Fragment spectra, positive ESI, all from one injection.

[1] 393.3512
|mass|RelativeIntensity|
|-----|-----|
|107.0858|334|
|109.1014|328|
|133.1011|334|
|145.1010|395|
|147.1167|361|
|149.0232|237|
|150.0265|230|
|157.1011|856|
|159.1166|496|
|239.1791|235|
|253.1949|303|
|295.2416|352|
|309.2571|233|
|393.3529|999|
Low-mass fragments fit 159.1166 C12H15+, 157.1011 C12H13+, 147.1167 C11H15+, 145.1010 C11H13+, 133.1011 C10H13+, 109.1014 C8H13+, 107.0858 C8H11+. RT 449 s.

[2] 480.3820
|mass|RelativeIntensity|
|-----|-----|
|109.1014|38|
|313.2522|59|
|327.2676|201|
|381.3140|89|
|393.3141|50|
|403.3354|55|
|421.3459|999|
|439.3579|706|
No confident match or formula. RT 449 s.

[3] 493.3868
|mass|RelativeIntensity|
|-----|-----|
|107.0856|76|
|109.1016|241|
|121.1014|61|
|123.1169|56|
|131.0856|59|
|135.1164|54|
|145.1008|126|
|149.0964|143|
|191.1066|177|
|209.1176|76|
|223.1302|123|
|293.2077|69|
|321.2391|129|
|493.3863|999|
Low-mass fragments fit 149.0964 C10H13O+, 145.1008 C11H13+, 135.1164 C10H15+, 131.0856 C10H11+, 123.1169 C9H15+, 109.1016 C8H13+, 107.0856 C8H11+. RT 450 s.

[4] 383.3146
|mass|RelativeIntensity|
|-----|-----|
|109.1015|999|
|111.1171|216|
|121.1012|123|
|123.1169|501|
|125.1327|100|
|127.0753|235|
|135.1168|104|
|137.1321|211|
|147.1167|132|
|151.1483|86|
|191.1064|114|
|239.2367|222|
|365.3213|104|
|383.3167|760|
Low-mass fragments fit 151.1483 C11H19+, 147.1167 C11H15+, 137.1321 C10H17+, 135.1168 C10H15+, 127.0753 C7H11O2+, 125.1327 C9H17+, 123.1169 C9H15+, 111.1171 C8H15+, 109.1015 C8H13+. RT 450 s.

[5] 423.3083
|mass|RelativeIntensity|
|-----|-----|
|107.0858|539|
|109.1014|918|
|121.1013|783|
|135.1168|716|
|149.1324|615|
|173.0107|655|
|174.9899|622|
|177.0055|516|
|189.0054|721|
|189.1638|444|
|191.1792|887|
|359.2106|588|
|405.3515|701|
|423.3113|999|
Low-mass fragments fit 149.1324 C11H17+, 135.1168 C10H15+, 109.1014 C8H13+, 107.0858 C8H11+. RT 450 s.

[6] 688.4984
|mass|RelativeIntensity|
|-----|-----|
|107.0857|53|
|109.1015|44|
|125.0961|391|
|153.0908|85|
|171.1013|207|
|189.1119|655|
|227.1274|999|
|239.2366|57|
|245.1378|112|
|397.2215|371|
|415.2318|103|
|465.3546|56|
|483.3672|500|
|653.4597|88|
Low-mass fragments fit 171.1013 C9H15O3+, 125.0961 C8H13O+, 107.0857 C8H11+. RT 451 s.

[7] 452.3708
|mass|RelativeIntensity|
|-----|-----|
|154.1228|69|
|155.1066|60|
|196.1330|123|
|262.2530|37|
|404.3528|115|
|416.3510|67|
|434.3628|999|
Low-mass fragments fit 155.1066 C9H15O2+, 154.1228 C9H16NO+. RT 452 s.

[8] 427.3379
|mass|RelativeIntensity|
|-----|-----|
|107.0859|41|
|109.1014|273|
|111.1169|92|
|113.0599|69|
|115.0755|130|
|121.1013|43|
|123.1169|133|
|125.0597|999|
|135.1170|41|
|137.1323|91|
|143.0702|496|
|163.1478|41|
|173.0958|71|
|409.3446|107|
Low-mass fragments fit 143.0702 C7H11O3+, 137.1323 C10H17+, 125.0597 C7H9O2+, 123.1169 C9H15+, 115.0755 C6H11O2+, 113.0599 C6H9O2+, 111.1169 C8H15+, 109.1014 C8H13+. RT 452 s.

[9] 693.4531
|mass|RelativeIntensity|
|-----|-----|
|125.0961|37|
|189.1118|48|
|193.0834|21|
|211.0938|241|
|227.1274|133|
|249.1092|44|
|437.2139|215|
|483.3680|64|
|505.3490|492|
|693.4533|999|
Low-mass fragments fit 125.0961 C8H13O+. RT 452 s.

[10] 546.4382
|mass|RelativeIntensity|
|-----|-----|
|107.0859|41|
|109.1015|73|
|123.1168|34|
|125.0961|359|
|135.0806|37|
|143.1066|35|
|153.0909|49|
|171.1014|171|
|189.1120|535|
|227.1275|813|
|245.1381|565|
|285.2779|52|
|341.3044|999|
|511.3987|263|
Low-mass fragments fit 171.1014 C9H15O3+, 125.0961 C8H13O+, 109.1015 C8H13+. RT 452 s.

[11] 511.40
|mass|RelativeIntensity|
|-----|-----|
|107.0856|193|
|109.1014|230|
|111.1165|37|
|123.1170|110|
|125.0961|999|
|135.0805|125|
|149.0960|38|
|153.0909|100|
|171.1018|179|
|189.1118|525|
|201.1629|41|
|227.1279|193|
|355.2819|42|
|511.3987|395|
Low-mass fragments fit 171.1018 C9H15O3+, 153.0909 C9H13O2+, 135.0805 C9H11O+, 125.0961 C8H13O+, 123.1170 C9H15+, 109.1014 C8H13+, 107.0856 C8H11+. RT 453 s.

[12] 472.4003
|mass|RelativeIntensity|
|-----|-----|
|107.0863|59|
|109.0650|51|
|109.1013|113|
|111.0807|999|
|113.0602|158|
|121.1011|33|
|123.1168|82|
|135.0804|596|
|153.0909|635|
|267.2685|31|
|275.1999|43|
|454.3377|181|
Low-mass fragments fit 135.0804 C9H11O+, 123.1168 C9H15+, 111.0807 C7H11O+, 109.1013 C8H13+, 109.0650 C7H9O+. RT 453 s.

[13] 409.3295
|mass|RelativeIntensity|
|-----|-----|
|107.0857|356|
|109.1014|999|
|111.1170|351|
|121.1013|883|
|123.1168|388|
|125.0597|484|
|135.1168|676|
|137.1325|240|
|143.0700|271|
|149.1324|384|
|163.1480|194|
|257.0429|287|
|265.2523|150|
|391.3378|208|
Low-mass fragments fit 163.1480 C12H19+, 149.1324 C11H17+, 143.0700 C7H11O3+, 137.1325 C10H17+, 135.1168 C10H15+, 125.0597 C7H9O2+, 123.1168 C9H15+, 111.1170 C8H15+, 109.1014 C8H13+, 107.0857 C8H11+. RT 453 s.

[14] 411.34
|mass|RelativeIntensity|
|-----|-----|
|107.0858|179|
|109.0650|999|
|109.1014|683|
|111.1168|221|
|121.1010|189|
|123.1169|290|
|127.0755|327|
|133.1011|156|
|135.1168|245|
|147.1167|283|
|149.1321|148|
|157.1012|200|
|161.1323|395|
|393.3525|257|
Low-mass fragments fit 161.1323 C12H17+, 157.1012 C12H13+, 149.1321 C11H17+, 147.1167 C11H15+, 135.1168 C10H15+, 133.1011 C10H13+, 127.0755 C7H11O2+, 123.1169 C9H15+, 111.1168 C8H15+, 109.1014 C8H13+, 109.0650 C7H9O+, 107.0858 C8H11+. RT 455 s.

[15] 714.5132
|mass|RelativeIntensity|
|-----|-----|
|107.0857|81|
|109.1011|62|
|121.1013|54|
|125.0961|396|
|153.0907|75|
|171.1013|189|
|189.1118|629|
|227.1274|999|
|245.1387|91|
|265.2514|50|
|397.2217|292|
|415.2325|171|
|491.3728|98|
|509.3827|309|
Low-mass fragments fit 171.1013 C9H15O3+, 125.0961 C8H13O+, 109.1011 C8H13+, 107.0857 C8H11+. RT 455 s.

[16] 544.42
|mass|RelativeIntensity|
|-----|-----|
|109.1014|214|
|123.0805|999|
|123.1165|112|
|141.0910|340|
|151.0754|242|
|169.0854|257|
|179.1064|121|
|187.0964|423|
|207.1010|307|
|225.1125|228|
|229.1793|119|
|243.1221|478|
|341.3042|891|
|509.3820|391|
Low-mass fragments fit 151.0754 C9H11O2+, 141.0910 C8H13O2+, 123.1165 C9H15+, 123.0805 C8H11O+, 109.1014 C8H13+. RT 456 s.

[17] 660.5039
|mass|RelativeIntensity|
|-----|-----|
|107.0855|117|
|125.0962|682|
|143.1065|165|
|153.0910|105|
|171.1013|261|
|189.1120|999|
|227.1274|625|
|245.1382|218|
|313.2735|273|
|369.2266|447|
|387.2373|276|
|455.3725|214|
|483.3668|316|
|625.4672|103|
Low-mass fragments fit 171.1013 C9H15O3+, 153.0910 C9H13O2+, 143.1065 C8H15O2+, 125.0962 C8H13O+, 107.0855 C8H11+. RT 457 s.

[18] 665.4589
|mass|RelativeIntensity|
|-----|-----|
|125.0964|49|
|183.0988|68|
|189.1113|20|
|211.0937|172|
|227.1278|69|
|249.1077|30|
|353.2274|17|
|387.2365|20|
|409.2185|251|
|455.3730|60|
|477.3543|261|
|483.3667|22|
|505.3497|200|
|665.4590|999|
Low-mass fragments fit 125.0964 C8H13O+. RT 457 s.

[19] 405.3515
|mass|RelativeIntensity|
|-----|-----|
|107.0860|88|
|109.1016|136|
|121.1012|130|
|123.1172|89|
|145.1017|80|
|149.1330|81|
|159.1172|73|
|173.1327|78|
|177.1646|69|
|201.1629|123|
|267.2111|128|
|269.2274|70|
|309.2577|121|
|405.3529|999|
Low-mass fragments fit 173.1327 C13H17+, 159.1172 C12H15+, 123.1172 C9H15+, 109.1016 C8H13+, 107.0860 C8H11+. RT 457 s.

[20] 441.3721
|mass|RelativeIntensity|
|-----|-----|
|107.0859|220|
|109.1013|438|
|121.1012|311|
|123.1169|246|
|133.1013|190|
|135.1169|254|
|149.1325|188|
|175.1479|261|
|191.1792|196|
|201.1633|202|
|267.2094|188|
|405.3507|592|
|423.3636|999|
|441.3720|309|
Low-mass fragments fit 149.1325 C11H17+, 135.1169 C10H15+, 133.1013 C10H13+, 123.1169 C9H15+, 109.1013 C8H13+, 107.0859 C8H11+. RT 457 s.

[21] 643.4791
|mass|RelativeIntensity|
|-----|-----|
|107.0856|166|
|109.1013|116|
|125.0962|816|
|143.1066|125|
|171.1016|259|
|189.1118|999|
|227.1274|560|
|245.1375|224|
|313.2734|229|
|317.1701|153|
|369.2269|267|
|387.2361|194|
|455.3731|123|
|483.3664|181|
Low-mass fragments fit 171.1016 C9H15O3+, 143.1066 C8H15O2+, 125.0962 C8H13O+, 109.1013 C8H13+, 107.0856 C8H11+. RT 457 s.

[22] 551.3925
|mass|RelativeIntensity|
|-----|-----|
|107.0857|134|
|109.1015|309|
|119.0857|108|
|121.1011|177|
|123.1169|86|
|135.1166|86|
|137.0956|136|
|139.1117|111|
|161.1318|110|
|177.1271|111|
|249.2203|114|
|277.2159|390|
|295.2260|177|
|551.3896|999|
Low-mass fragments fit 139.1117 C9H15O+, 137.0956 C9H13O+, 135.1166 C10H15+, 123.1169 C9H15+, 119.0857 C9H11+, 109.1015 C8H13+, 107.0857 C8H11+. RT 458 s.

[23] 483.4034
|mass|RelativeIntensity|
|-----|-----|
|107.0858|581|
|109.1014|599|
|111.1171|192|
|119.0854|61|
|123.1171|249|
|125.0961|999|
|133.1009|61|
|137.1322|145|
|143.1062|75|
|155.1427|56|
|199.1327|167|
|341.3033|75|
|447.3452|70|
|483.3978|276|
Low-mass fragments fit 155.1427 C10H19O+, 143.1062 C8H15O2+, 137.1322 C10H17+, 133.1009 C10H13+, 125.0961 C8H13O+, 123.1171 C9H15+, 119.0854 C9H11+, 111.1171 C8H15+, 109.1014 C8H13+, 107.0858 C8H11+. RT 459 s.

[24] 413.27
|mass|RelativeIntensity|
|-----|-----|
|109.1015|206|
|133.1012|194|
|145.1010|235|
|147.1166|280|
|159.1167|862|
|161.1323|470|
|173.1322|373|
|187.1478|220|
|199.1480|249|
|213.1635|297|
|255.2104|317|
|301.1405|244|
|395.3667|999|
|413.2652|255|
Low-mass fragments fit 173.1322 C13H17+, 161.1323 C12H17+, 159.1167 C12H15+, 147.1166 C11H15+, 145.1010 C11H13+, 133.1012 C10H13+, 109.1015 C8H13+. RT 459 s.

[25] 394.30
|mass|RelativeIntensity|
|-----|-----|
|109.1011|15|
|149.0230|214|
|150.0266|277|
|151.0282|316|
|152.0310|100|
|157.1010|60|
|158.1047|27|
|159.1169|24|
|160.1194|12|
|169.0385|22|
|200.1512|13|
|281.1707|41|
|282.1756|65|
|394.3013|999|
Low-mass fragments fit 159.1169 C12H15+, 157.1010 C12H13+. RT 459 s.

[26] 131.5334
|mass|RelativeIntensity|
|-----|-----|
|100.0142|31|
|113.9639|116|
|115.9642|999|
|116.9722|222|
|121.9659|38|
Likely inorganic or metal-containing ion. Confidence 0.80. RT 459 s.

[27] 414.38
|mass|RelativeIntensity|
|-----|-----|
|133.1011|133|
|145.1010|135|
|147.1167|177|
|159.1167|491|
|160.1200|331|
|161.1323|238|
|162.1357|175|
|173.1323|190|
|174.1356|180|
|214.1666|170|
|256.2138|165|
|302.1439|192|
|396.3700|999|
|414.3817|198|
Composition C29H49O+; not identified further. What was isolated is the M+1 isotope of that ion. RT 460 s.

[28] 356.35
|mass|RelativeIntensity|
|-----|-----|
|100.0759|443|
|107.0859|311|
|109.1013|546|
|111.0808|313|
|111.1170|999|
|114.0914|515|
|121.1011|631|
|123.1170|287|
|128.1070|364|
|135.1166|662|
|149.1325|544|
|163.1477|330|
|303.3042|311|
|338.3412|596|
Low-mass fragments fit 149.1325 C11H17+, 135.1166 C10H15+, 128.1070 C7H14NO+, 123.1170 C9H15+, 114.0914 C6H12NO+, 111.1170 C8H15+, 111.0808 C7H11O+, 109.1013 C8H13+, 107.0859 C8H11+, 100.0759 C5H10NO+. RT 461 s.

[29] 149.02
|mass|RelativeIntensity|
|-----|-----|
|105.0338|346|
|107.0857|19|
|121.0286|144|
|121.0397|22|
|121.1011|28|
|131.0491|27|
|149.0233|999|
No confident match or formula. RT 462 s.

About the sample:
The study covers: Homo sapiens, Felis catus
Acquired on: qExactive
Preparation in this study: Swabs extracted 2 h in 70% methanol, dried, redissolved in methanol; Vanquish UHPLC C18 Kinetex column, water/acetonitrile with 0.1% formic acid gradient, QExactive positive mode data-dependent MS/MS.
Extract: 70% methanol swab extract
Method: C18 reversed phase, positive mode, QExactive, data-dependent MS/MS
Study: Fermentation Festival Samples GNPS
MassIVE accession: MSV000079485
